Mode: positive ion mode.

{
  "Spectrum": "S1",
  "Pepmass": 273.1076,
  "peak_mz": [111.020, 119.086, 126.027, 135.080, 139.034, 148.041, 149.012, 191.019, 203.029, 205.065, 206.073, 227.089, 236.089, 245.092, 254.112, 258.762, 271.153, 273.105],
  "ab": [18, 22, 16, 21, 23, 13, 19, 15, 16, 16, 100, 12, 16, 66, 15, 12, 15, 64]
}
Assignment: Low-mass fragments fit 119.086 C9H11+. No confident formula. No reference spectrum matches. tR 7.3 min.

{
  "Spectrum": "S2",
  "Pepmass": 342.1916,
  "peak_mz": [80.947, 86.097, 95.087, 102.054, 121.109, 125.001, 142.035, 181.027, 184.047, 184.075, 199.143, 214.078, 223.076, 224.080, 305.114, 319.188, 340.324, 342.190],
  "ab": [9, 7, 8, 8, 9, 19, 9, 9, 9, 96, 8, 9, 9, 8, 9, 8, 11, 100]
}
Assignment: Low-mass fragments fit 102.054 C4H8NO2+, 86.097 C5H12N+. No confident formula. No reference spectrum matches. tR 8.2 min.

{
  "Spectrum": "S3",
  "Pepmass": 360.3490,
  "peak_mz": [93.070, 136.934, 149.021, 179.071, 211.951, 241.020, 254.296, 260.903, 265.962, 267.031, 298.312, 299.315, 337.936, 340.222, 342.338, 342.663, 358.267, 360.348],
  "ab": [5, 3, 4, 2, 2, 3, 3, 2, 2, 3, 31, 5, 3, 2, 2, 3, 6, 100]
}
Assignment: Best ion formula, uncertain: C21H46NO3+. tR 7.9 min.
Assigned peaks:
- 360.348 = C21H46NO3+ (precursor)
- 342.338 = C21H44NO2+ (loss of H2O)
- 298.312 = C19H40NO+ (loss of C2H6O2)
- 93.070 = C7H9+

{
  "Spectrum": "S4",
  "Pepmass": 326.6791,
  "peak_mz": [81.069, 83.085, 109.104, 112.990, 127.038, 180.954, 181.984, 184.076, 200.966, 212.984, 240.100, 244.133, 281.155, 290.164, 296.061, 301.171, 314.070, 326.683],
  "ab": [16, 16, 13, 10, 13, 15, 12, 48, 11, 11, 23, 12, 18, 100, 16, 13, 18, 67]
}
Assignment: Low-mass fragments fit 83.085 C6H11+, 81.069 C6H9+. No confident formula. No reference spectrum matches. tR 8.5 min.

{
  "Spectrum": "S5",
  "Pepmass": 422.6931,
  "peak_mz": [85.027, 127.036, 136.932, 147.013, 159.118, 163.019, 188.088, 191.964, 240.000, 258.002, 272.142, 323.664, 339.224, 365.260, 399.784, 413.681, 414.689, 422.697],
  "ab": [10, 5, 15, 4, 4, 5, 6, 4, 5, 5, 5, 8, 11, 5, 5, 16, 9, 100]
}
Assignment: Low-mass fragments fit 159.118 C12H15+. No confident formula. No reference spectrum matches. tR 8.5 min.

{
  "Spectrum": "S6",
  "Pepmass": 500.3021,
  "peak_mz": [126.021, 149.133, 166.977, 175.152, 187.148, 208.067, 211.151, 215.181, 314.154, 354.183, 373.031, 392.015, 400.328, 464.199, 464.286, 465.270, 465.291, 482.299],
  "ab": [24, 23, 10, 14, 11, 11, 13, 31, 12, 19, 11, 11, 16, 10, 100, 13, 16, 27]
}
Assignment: Tentatively Taurodeoxycholic acid, CC(CCC(=O)NCCS(=O)(=O)O)C1CCC2C3CCC4CC(O)CCC4(C)C3CC(O)C12C or a related isomer (C26H45NO6S, [M+H]+). Class: Steroids and steroid derivatives. tR 6.3 min.
Assigned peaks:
- 465.270 = C26H41O5S+ (loss of H2O + NH3)
- 464.286 = C26H42NO4S+ (loss of 2 H2O)
- 314.154 = C16H26O4S+•
- 215.181 = C16H23+
- 211.151 = C13H23S+
- 187.148 = C14H19+
- 175.152 = C10H23S+
- 149.133 = C11H17+
- 126.021 = C2H8NO3S+
Structure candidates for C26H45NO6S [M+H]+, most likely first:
- Taurodeoxycholic acid, CC(CCC(=O)NCCS(=O)(=O)O)C1CCC2C3CCC4CC(O)CCC4(C)C3CC(O)C12C: 0.10
- not listed: 0.90

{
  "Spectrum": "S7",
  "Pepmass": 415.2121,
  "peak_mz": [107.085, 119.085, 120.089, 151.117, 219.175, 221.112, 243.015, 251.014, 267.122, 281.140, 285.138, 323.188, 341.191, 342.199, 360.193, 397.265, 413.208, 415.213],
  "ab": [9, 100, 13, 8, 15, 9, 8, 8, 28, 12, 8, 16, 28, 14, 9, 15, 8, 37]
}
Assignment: C24H31O6+; most likely C24H30O6 as [M+H]+. No structure assigned. tR 7.0 min.
Assigned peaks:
- 323.188 = C18H27O5+ (loss of C6H4O)
- 281.140 = C15H21O5+ (loss of C9H10O)
- 267.122 = C14H19O5+ (loss of C10H12O)
- 219.175 = C15H23O+ (loss of C9H8O5)
- 119.085 = C9H11+
- 107.085 = C8H11+

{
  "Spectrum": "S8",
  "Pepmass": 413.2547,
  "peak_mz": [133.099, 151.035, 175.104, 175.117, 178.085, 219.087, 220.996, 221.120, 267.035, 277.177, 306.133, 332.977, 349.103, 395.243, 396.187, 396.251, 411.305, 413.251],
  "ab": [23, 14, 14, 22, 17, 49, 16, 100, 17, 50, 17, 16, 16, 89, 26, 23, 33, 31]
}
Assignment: Best ion formula, uncertain: C22H37O7+. Much of the strong signal is not assigned to this ion. tR 6.6 min.

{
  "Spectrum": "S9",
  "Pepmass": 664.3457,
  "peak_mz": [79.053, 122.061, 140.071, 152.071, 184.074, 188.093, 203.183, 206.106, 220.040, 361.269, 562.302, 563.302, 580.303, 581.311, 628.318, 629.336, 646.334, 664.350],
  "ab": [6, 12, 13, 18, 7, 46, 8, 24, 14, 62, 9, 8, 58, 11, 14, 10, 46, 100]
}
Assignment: C31H55NO12P+; most likely C31H54NO12P as [M+H]+. No structure assigned. tR 7.8 min.
Assigned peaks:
- 664.350 = C31H55NO12P+ (precursor)
- 646.334 = C31H53NO11P+ (loss of H2O)
- 629.336 = C31H52NO10P+•
- 581.311 = C27H50O11P+ (loss of C4H5NO)
- 580.303 = C30H47NO8P+ (loss of CH8O4)
- 188.093 = C8H14NO4+
- 184.074 = C5H15NO4P+
- 152.071 = C8H10NO2+
- 140.071 = C7H10NO2+
- 122.061 = C7H8NO+
Structure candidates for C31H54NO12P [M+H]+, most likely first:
- CCCCCC=CCC=CCC=CCC=CCCCC(=O)OC(CO)COP(=O)(O)OCCNCC1(O)OCC(O)C(O)C1O (in silico): 0.08
- CCCCCC=CCC=CCC=CCC=CCCCC(=O)OCC(O)COP(=O)(O)OCCNCC1(O)OCC(O)C(O)C1O (in silico): 0.06
- not listed: 0.86

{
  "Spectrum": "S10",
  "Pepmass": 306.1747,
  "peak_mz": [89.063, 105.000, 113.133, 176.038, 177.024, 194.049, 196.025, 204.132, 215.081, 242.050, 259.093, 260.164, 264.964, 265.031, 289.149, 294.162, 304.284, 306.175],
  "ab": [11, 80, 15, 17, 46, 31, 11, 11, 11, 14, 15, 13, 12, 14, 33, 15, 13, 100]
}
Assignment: Losses from the precursor: NH3 to 289.149. Low-mass fragments fit 113.133 C8H17+. No confident formula. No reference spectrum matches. tR 5.8 min.

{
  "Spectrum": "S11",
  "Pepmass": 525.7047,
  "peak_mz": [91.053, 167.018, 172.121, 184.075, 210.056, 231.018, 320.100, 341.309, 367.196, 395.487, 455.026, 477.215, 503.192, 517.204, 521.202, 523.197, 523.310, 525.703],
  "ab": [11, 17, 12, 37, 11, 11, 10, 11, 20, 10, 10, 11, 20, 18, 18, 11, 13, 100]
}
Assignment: No confident formula. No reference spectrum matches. tR 7.5 min.

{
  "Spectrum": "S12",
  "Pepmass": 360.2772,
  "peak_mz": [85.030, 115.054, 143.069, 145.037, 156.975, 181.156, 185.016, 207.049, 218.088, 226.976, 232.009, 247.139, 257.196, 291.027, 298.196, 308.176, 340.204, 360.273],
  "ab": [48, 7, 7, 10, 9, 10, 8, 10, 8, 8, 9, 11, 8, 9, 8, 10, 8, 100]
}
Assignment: Low-mass fragments fit 115.054 C9H7+, 85.030 C4H5O2+. No confident formula. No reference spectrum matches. tR 6.2 min.

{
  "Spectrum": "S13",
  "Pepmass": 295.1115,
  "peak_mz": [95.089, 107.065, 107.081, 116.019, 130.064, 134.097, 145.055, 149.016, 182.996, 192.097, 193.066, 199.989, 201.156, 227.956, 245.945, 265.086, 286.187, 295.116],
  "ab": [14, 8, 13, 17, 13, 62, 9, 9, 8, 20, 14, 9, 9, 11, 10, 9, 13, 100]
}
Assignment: Low-mass fragments fit 134.097 C9H12N+, 107.081 C3H11N2O2+. Formula candidates: C14H19N2O3S+ (48% of fragment height). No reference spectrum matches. tR 5.3 min.

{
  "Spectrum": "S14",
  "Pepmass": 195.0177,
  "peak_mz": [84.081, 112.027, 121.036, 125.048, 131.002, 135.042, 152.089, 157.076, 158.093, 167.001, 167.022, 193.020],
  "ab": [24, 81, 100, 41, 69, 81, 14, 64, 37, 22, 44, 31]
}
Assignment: Losses from the precursor: CO to 167.022, CH2O2 + H2O to 131.002. No confident formula. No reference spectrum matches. tR 6.5 min.

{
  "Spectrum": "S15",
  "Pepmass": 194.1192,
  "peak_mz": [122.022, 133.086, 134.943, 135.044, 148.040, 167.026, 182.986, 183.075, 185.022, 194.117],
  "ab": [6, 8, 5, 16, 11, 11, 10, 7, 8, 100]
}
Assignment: Best ion formula, uncertain: C11H16NO2+. This scan alone may not settle the call. tR 5.5 min.

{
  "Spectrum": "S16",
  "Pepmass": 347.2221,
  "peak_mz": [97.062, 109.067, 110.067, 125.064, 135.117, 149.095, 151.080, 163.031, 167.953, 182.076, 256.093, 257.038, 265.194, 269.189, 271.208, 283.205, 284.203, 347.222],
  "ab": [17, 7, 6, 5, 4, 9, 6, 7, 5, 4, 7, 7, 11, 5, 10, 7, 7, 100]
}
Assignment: Composition C21H31O4+; not identified further. tR 6.2 min.

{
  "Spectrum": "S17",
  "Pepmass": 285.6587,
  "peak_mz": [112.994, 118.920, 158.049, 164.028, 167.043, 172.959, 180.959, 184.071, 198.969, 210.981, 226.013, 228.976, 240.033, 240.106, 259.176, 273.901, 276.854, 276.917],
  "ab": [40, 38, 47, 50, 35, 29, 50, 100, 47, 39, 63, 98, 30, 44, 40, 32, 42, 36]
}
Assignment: No confident formula. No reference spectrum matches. tR 8.3 min.

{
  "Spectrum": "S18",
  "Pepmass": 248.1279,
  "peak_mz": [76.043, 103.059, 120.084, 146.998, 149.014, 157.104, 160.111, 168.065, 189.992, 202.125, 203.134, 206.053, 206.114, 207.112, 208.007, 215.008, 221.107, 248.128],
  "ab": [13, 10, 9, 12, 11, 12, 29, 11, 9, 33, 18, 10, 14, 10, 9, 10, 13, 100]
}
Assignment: Best ion formula, uncertain: C14H18NO3+. tR 5.3 min.

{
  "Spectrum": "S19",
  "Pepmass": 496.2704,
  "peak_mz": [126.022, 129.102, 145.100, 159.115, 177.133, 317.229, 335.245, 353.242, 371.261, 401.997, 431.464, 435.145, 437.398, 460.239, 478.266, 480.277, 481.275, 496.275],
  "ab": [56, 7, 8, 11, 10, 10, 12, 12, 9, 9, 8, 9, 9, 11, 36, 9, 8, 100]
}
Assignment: Composition C26H42NO6S+; not identified further. This scan alone may not settle the call. tR 5.3 min.

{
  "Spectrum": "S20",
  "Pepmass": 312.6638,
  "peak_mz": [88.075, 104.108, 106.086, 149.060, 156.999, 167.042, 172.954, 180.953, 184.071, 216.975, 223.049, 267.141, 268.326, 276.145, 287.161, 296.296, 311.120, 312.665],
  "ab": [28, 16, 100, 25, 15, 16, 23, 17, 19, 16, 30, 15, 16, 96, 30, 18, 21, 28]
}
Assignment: Low-mass fragments fit 106.086 C4H12NO2+, 104.108 C5H14NO+, 88.075 C4H10NO+. Often a marker: 104.108 (choline); isomers are possible. No confident formula. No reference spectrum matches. tR 7.7 min.

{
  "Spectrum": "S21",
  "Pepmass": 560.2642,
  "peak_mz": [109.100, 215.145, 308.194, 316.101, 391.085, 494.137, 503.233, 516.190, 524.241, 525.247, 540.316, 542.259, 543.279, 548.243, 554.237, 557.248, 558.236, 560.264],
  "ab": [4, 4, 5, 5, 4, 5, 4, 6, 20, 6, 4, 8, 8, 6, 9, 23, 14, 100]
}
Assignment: Losses from the precursor: 2 H2O to 524.241. No confident formula. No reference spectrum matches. tR 5.6 min.

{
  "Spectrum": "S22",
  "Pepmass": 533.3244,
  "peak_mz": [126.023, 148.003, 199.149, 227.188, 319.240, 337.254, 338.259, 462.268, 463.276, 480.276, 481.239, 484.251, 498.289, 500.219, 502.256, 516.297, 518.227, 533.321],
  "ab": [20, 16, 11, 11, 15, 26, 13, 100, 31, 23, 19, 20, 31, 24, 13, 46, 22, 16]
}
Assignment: Likely Taurocholic acid, CC(CCC(=O)NCCS(=O)(=O)O)C1CCC2C3C(O)CC4CC(O)CCC4(C)C3CC(O)C12C or a close isomer (C26H45NO7S, [M+NH4]+). Class: Steroids and steroid derivatives. tR 5.6 min.
Assigned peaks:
- 533.321 = C26H49N2O7S+ (precursor)
- 516.297 = C26H46NO7S+ (loss of NH3)
- 498.289 = C26H44NO6S+ (loss of H2O + NH3)
- 480.276 = C26H42NO5S+ (loss of 2 H2O + NH3)
- 462.268 = C26H40NO4S+ (loss of H9NO3)
- 199.149 = C15H19+
Structure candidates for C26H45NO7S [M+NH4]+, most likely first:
- Taurocholic acid, CC(CCC(=O)NCCS(=O)(=O)O)C1CCC2C3C(O)CC4CC(O)CCC4(C)C3CC(O)C12C: 0.31
- CC(CCC(=O)NCCS(=O)(=O)O)C1CCC2C3(O)CCC4CC(O)CCC4(C)C3CC(O)C12C: 0.09
- CC(CCC(=O)NCCS(=O)(=O)O)C1CCC2C3C(O)CC4CC(O)CCC4(C)C3(O)CCC12C: 0.05
- CC1CC(O)CC2CC(O)C3C(CC(O)C4(C)C(C(C)CCC(=O)NCCS(=O)(=O)O)CCC34)C12: 0.05
- CC(CCC(=O)NCCS(=O)(=O)O)C1C(O)CC2C3C(O)CC4CC(O)CCC4(C)C3CCC21C: 0.04
- not listed: 0.46

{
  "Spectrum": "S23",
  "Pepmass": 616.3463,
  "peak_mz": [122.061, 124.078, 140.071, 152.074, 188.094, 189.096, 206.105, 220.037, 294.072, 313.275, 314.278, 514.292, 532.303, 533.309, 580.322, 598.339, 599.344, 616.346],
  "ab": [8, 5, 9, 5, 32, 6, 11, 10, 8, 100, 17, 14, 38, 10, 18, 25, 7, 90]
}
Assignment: C27H55NO12P+; most likely C27H54NO12P as [M+H]+. No structure assigned. Class: Glycerophospholipids. tR 8.0 min.
Assigned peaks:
- 616.346 = C27H55NO12P+ (precursor)
- 598.339 = C27H53NO11P+ (loss of H2O)
- 580.322 = C27H51NO10P+ (loss of 2 H2O)
- 533.309 = C23H50O11P+ (loss of C4H5NO)
- 532.303 = C26H47NO8P+ (loss of CH8O4)
- 514.292 = C26H45NO7P+ (loss of CH10O5)
- 313.275 = C19H37O3+
- 294.072 = C10H17NO7P+
- 220.037 = C7H11NO5P+
- 140.071 = C7H10NO2+
Structure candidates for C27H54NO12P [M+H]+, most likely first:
- CCCCCCCCCCCCCCCC(=O)OCC(O)COP(=O)(O)OCCNCC1(O)OCC(O)C(O)C1O: 0.18
- CCCCCCCCCCCCCCCC(=O)OC(CO)COP(=O)(O)OCCNCC1(O)OCC(O)C(O)C1O: 0.12
- not listed: 0.70

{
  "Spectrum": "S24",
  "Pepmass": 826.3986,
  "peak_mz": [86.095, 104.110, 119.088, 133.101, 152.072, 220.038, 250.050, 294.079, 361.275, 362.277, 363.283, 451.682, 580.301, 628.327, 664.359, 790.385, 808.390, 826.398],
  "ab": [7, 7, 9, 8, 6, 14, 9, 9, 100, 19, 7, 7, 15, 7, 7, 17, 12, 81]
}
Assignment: Losses from the precursor: H2O to 808.390. Low-mass fragments fit 133.101 C10H13+. No confident formula. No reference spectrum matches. tR 7.5 min.

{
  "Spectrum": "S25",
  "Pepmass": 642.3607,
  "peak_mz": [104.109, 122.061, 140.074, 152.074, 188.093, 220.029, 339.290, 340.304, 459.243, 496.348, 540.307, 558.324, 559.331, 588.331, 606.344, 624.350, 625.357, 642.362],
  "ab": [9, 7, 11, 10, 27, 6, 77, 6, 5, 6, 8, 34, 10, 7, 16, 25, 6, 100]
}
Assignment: Losses from the precursor: H2O to 624.350. Low-mass fragments fit 122.061 C7H8NO+. Formula candidates: C27H58NNaO12P+ (89% of fragment height). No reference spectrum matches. tR 8.2 min.

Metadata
Organism or sample type: Mus musculus
Instrument: Bruker impact HD (Q-TOF)
Preparation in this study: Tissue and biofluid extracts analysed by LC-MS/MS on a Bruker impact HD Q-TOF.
Run details: time: embryonic day 17.5; material: fetal liver; treatment: poly(I:C) (maternal immune stimulation)
Project: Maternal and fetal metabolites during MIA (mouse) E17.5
